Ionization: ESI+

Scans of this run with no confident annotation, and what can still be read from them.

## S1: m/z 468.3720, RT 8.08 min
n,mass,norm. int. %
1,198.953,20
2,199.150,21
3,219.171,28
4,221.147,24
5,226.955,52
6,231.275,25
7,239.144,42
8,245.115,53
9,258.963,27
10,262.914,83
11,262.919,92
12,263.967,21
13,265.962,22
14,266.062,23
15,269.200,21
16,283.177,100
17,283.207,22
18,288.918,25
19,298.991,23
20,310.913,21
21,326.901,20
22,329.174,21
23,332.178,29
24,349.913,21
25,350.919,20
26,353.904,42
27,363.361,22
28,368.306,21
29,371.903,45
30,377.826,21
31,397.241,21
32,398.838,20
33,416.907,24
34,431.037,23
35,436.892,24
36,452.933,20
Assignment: Best ion formula, uncertain: C27H50NO5+. Some main peaks are unassigned, so the spectrum may be mixed.

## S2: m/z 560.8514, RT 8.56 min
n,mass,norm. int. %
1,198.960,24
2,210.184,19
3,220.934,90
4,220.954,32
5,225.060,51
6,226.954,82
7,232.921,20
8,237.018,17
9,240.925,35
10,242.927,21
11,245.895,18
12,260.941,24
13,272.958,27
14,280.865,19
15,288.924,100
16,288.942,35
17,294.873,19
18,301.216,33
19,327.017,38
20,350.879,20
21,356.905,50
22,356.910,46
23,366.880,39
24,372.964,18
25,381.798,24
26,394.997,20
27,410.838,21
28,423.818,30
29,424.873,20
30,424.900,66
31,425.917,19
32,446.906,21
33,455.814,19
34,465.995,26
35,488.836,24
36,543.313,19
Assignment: Ranked ion formulas (unconfirmed): C10H13BrCl2KO15+ 0.67. The first would be C10H13BrCl2O15 as [M+K]+. Under C10H13BrCl2KO15+: fragment formulas: 372.964 C7H10KO15+, 327.017 C9H11O13+, 225.060 C7H13O8+, 220.954 C6H8Cl2KO2+, 198.960 C4H8BrO4+.

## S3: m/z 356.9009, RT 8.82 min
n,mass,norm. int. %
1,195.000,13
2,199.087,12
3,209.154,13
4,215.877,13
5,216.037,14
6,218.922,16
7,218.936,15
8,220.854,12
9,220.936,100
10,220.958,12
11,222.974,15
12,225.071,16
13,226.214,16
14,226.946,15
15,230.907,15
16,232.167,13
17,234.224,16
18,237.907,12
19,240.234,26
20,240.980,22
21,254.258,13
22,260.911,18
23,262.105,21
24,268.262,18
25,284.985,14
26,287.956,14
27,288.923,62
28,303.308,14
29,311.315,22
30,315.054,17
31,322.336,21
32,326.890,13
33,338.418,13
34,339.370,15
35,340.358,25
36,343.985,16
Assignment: Losses from the precursor: CH2O to 326.890, C2H8NO4P to 215.877.

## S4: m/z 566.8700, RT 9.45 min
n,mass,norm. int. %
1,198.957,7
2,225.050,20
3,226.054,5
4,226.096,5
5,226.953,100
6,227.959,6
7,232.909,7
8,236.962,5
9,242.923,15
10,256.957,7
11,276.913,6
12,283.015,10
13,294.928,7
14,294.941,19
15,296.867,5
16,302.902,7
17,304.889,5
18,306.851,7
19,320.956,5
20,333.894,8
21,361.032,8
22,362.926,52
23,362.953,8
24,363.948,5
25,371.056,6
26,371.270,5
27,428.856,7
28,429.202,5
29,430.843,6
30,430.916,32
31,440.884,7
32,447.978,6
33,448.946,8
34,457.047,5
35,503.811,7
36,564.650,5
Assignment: Reads as inorganic or metal-containing ion. A better scan would help confirm this. Confidence 0.52.

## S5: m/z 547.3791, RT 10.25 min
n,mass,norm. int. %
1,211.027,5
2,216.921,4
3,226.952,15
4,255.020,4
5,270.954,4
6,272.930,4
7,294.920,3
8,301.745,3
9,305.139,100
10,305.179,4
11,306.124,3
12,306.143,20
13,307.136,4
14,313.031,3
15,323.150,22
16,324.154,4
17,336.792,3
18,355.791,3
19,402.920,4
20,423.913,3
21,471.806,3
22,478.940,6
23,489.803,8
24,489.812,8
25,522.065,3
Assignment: Ranked ion formulas (unconfirmed): C31H51N2O6+ 0.09.

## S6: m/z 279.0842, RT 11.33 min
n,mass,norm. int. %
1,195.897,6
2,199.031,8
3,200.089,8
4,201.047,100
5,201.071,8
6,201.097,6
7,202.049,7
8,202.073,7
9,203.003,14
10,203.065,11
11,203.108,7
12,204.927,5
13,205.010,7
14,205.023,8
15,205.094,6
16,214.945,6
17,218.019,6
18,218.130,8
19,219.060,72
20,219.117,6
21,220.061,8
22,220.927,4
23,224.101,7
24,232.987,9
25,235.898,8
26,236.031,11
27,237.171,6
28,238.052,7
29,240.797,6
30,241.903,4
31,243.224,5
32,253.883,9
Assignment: Ranked ion formulas (unconfirmed): C9H15N2O8+ 0.11. Losses from the precursor: C2H4O2 to 219.060.

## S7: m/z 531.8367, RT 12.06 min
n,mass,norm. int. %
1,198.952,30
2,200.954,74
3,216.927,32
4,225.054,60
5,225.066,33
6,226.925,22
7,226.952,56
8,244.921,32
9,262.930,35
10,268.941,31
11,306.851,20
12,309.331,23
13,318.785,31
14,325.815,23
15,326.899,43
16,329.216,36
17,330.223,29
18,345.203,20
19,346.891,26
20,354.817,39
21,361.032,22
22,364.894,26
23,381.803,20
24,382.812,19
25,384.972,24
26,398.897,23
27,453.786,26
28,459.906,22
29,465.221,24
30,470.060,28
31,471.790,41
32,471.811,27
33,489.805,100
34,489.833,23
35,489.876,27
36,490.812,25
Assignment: Losses from the precursor: C2H4O2 to 471.811, C6H6 to 453.786.

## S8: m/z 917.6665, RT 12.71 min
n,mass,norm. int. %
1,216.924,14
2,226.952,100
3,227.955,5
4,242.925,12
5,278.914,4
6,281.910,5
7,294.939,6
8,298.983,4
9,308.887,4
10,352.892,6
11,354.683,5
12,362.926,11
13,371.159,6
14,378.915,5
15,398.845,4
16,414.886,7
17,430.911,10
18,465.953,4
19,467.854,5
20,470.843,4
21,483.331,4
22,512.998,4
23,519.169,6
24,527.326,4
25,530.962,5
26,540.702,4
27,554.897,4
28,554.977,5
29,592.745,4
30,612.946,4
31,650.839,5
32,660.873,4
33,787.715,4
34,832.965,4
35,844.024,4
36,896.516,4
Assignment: Best ion formula, uncertain: C56H94KO7+. Another ion of the same compound would help confirm this. Some main peaks are unassigned, so the spectrum may be mixed.

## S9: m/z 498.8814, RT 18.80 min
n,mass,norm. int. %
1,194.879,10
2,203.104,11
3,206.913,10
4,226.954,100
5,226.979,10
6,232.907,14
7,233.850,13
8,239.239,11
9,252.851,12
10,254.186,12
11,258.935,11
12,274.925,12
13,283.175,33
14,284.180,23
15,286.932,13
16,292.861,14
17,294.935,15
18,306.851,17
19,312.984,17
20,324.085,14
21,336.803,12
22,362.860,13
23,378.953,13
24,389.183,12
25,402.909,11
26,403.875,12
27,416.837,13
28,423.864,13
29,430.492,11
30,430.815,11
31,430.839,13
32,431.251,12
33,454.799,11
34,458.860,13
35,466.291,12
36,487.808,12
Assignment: Losses from the precursor: C5H8 to 430.815.

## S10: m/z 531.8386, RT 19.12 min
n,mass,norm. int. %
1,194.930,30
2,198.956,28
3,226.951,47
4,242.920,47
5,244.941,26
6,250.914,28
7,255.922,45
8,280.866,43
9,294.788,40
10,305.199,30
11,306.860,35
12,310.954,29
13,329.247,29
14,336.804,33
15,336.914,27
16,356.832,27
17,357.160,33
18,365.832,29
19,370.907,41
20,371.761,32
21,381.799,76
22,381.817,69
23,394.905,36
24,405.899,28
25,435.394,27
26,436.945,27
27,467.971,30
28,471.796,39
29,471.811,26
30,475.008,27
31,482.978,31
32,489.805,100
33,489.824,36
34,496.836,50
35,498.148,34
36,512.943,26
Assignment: Losses from the precursor: C2H2O to 489.824, C2H4O2 to 471.811.
